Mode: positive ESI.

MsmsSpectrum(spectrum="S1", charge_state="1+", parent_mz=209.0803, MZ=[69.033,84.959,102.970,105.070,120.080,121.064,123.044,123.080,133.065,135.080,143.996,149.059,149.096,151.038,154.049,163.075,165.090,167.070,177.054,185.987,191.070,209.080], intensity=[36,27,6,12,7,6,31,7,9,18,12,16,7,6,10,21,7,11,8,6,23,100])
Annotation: Losses from the precursor: H2O to 191.070, CH2O2 to 163.075, C2H4O2 to 149.059, C2H2O3 to 135.080. By mass alone: 154.049 C7H8NO3+, 149.096 C10H13O+, 135.080 C9H11O+, 123.080 C8H11O+, 123.044 C7H7O2+, 121.064 C8H9O+, 105.070 C8H9+, 69.033 C4H5O+. tR 4.2 min.

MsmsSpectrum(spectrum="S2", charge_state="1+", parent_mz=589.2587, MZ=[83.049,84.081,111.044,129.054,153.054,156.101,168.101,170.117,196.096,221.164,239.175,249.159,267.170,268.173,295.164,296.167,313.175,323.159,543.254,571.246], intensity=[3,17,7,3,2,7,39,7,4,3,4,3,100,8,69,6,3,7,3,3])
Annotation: By mass alone: 170.117 C9H16NO2+, 156.101 C8H14NO2+, 111.044 C6H7O2+, 84.081 C5H10N+. Often a marker: 84.081 (lysine or pipecolate immonium); isomers are possible. tR 4.2 min.

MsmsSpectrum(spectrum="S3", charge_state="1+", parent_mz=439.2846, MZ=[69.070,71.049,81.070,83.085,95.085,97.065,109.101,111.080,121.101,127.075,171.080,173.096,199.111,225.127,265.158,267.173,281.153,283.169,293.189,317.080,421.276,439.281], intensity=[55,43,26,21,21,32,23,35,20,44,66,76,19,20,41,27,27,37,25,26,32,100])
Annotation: Ion formula C28H39O4+; adduct and structure open. A better scan would help confirm this. (p = 0.91). tR 4.3 min.
Assigned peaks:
- m/z 69.070 C5H9+
- m/z 71.049 C4H7O+
- m/z 81.070 C6H9+
- m/z 83.085 C6H11+
- m/z 95.085 C7H11+
- m/z 97.065 C6H9O+
- m/z 109.101 C8H13+
- m/z 111.080 C7H11O+
- m/z 127.075 C7H11O2+
- m/z 171.080 C12H11O+
- m/z 173.096 C12H13O+
- m/z 199.111 C14H15O+
- m/z 225.127 C16H17O+
- m/z 265.158 C19H21O+
- m/z 267.173 C19H23O+
- m/z 281.153 C19H21O2+
- m/z 283.169 C19H23O2+
- m/z 293.189 C21H25O+
- m/z 439.281 C28H39O4+ (precursor)

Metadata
Organism: Alternaria
Acquired on: Q Exactive
Extract: ethyl acetate
Time: 3 weeks
Material: fungal culture extract
Method: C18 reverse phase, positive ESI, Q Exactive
Study: Chemical and Genetic Fungal Diversity
Tags: LCMS, ALTERNARIA
